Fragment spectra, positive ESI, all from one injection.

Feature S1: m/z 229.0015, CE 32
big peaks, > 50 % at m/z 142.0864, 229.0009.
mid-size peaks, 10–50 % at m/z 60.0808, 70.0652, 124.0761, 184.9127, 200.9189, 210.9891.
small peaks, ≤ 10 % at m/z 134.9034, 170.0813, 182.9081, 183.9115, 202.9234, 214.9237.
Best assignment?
Formula: undetermined. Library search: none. The spectrum may be mixed. Observed at 1.5 min.

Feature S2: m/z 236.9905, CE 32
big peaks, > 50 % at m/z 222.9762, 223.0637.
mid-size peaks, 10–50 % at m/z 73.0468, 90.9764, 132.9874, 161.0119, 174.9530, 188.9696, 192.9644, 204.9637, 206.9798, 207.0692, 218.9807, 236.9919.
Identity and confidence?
Likely inorganic or metal-containing ion. The spectrum may be mixed. Observed at 1.5 min.

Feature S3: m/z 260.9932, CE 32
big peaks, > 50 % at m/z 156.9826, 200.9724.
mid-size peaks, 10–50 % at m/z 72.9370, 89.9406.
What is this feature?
Likely inorganic or metal-containing ion. Observed at 1.5 min.

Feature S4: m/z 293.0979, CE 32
big peaks, > 50 % at m/z 160.0605 [C6H10NO4+].
mid-size peaks, 10–50 % at m/z 90.9480, 132.0653 [C5H10NO3+], 132.9592, 202.9641, 246.9531, 264.9666.
small peaks, ≤ 10 % at m/z 114.0547 [C5H8NO2+], 130.9804, 132.0864, 150.9697, 158.9750, 160.0902, 160.9537.
Which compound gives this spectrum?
Tentatively EDTA, O=C(O)CN(CCN(CC(=O)O)CC(=O)O)CC(=O)O (C10H16N2O8, [M+H]+). The spectrum may be mixed. Observed at 1.5 min.
Ranked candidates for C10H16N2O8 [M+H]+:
  EDTA, O=C(O)CN(CCN(CC(=O)O)CC(=O)O)CC(=O)O: 0.58
  CN(CCN(C)C(C(=O)O)C(=O)O)C(C(=O)O)C(=O)O: 0.04
  C=COON(CCN(CC(=O)O)CC(=O)O)OOC=C: 0.04
  O=COCN(CCN(CC(=O)O)CC(=O)O)CC(=O)O: 0.03
  O=CC(O)N(CCN(CC(=O)O)CC(=O)O)CC(=O)O: 0.03
  something else: 0.28

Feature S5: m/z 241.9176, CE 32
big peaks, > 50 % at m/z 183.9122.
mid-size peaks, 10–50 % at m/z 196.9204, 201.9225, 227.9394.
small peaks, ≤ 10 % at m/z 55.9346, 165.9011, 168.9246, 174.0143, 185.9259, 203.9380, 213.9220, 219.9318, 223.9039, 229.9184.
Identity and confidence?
Likely inorganic or metal-containing ion. The spectrum may be mixed. Observed at 1.5 min.

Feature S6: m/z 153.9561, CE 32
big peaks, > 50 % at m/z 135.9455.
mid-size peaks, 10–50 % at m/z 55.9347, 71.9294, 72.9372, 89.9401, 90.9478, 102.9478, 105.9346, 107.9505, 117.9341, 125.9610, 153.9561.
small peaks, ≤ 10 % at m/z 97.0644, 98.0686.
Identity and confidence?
Likely inorganic or metal-containing ion. The spectrum may be mixed. Observed at 1.5 min.

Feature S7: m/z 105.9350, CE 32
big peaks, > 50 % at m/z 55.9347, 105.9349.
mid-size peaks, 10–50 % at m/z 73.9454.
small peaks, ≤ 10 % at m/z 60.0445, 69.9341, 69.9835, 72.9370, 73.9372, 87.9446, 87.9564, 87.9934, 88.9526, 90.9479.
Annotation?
Likely inorganic or metal-containing ion. Observed at 1.5 min.

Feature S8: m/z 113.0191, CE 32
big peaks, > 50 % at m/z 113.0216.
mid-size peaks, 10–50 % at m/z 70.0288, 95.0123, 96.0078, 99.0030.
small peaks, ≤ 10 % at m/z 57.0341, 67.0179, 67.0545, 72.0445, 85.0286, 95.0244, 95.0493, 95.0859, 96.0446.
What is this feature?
Formula: undetermined. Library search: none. The spectrum may be mixed. Observed at 1.5 min.

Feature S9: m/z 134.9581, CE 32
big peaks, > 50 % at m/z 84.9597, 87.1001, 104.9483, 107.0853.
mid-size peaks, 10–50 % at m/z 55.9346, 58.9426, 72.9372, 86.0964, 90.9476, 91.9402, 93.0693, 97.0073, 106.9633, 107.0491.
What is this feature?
Likely inorganic or metal-containing ion. The spectrum may be mixed. Observed at 1.5 min.

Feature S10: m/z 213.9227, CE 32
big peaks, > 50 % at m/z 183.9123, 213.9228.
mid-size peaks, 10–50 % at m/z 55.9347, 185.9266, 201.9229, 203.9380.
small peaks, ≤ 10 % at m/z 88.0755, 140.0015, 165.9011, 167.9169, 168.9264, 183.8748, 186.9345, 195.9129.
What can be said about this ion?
Likely inorganic or metal-containing ion. Observed at 1.5 min.

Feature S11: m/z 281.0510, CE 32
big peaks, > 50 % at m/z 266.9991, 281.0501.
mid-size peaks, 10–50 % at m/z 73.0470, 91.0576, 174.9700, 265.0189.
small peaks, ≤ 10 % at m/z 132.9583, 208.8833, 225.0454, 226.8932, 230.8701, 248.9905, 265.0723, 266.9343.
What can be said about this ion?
Likely siloxane background ion. Observed at 1.5 min.

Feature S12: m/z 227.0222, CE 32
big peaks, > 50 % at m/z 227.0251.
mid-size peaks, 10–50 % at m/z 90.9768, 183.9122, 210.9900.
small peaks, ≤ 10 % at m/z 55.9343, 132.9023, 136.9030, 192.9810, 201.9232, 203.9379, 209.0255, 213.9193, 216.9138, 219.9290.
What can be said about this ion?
Likely inorganic or metal-containing ion. Observed at 1.5 min.

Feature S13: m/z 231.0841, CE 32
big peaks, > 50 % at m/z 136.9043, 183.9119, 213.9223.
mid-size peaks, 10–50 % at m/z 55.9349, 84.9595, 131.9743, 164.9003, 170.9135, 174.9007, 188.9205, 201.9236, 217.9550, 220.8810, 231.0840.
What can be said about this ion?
Likely inorganic or metal-containing ion. The spectrum may be mixed. Observed at 1.5 min.

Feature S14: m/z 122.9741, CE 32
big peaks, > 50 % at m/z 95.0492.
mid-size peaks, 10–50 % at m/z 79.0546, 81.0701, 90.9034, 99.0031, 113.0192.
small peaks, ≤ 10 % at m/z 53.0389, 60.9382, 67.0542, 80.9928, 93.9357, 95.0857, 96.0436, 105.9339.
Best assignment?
Formula: undetermined. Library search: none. The spectrum may be mixed. Observed at 1.5 min.

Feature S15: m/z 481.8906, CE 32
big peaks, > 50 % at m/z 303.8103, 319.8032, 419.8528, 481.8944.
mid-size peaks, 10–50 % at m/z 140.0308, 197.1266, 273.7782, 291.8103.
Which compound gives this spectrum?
Likely inorganic or metal-containing ion. Observed at 1.5 min.

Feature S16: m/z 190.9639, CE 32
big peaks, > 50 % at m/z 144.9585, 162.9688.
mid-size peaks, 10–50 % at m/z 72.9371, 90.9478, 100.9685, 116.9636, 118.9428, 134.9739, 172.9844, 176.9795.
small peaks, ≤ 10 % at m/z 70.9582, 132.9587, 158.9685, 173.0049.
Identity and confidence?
Likely inorganic or metal-containing ion. Observed at 1.5 min.

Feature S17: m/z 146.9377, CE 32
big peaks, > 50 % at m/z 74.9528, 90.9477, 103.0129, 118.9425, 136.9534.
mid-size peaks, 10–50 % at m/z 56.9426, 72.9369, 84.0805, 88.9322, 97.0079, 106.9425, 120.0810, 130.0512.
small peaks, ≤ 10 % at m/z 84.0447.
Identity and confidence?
Likely inorganic or metal-containing ion. The spectrum may be mixed. Observed at 1.5 min.

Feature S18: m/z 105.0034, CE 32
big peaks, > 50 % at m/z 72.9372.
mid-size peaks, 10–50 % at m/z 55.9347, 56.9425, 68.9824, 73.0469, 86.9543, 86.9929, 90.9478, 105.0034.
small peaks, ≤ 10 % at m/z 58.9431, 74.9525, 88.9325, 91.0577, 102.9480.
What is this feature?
Likely inorganic or metal-containing ion. The spectrum may be mixed. Observed at 1.5 min.

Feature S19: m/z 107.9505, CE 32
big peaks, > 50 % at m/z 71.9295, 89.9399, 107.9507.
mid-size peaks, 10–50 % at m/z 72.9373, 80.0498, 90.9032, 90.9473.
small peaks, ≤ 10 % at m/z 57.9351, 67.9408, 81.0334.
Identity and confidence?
Likely inorganic or metal-containing ion. Observed at 1.5 min.

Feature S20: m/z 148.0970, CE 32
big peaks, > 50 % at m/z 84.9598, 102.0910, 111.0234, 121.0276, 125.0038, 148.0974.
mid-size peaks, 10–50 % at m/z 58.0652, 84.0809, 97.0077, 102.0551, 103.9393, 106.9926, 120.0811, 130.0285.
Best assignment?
Best ion formula, uncertain: C6H14NO3+. Some main peaks are unassigned, so the spectrum may be mixed. The spectrum may be mixed. Observed at 1.5 min.

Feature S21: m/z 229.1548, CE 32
big peaks, > 50 % at m/z 229.1547 [C11H21N2O3+ precursor].
mid-size peaks, 10–50 % at m/z 142.0865 [C7H12NO2+].
small peaks, ≤ 10 % at m/z 58.0652 [C3H8N+], 60.0812 [C3H10N+ protonated trimethylamine], 70.0653 [C4H8N+ pyrrolinium (proline/pyrrolidine immonium)], 114.0544 [C5H8NO2+], 124.0763 [C7H10NO+], 134.9038, 170.0809 [C8H12NO3+], 182.9087, 184.9121, 200.9202, 202.9231, 210.9876.
Annotation?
Likely Tmap, CC(C(=O)N1CCCC1C(=O)[O-])[N+](C)(C)C (C11H21N2O3, [M]+). Observed at 1.5 min.
Ranked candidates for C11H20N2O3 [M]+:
  Tmap, CC(C(=O)N1CCCC1C(=O)[O-])[N+](C)(C)C: 0.70
  something else: 0.30

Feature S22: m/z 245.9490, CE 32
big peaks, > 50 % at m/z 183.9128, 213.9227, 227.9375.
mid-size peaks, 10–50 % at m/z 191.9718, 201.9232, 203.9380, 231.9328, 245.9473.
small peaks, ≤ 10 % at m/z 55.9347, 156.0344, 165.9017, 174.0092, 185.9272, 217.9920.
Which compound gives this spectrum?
Likely inorganic or metal-containing ion. Observed at 1.5 min.

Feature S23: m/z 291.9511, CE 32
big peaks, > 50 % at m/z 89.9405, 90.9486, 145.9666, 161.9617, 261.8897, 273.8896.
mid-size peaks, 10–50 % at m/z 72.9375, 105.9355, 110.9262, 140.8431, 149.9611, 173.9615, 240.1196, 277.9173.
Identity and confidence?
Likely inorganic or metal-containing ion. Observed at 1.5 min.

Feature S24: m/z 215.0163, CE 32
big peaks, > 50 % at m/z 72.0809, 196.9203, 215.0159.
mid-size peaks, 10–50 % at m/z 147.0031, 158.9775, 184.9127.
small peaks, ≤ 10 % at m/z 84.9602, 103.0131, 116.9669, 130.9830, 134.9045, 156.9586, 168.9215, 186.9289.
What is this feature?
Likely inorganic or metal-containing ion. Observed at 1.5 min.

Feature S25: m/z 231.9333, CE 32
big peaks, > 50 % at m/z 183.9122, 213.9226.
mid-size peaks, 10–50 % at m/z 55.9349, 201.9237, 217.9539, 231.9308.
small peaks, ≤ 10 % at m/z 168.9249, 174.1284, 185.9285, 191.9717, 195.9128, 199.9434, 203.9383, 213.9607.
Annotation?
Likely inorganic or metal-containing ion. The spectrum may be mixed. Observed at 1.5 min.

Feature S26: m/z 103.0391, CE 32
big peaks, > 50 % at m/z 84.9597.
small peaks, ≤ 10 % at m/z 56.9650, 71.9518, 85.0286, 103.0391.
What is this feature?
C4H7O3+; most likely C4H6O3 as [M+H]+. No structure assigned. Some main peaks are unassigned, so the spectrum may be mixed. The spectrum may be mixed. Observed at 1.5 min.

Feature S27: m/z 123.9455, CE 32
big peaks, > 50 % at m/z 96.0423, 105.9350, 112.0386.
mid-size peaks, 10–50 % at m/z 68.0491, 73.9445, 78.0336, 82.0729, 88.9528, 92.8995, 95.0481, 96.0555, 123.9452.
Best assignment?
Probably not a sample metabolite as such: iron adduct ion, FeH4O4+. Observed at 1.5 min.

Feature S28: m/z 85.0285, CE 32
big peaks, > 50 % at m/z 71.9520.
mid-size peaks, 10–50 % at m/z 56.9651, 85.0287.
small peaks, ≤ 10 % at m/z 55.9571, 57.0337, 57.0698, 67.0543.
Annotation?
Best ion formula, uncertain: C4H5O2+. This ion alone may not settle the call. The spectrum may be mixed. Observed at 1.5 min.

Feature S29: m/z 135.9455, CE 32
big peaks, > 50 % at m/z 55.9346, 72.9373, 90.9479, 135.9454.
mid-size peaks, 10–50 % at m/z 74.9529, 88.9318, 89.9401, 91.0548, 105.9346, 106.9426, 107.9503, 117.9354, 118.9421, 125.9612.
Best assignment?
Likely inorganic or metal-containing ion. The spectrum may be mixed. Observed at 1.5 min.

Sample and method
Organism: Homo sapiens
MS platform: Thermo Q Exactive HF-X Orbitrap
Study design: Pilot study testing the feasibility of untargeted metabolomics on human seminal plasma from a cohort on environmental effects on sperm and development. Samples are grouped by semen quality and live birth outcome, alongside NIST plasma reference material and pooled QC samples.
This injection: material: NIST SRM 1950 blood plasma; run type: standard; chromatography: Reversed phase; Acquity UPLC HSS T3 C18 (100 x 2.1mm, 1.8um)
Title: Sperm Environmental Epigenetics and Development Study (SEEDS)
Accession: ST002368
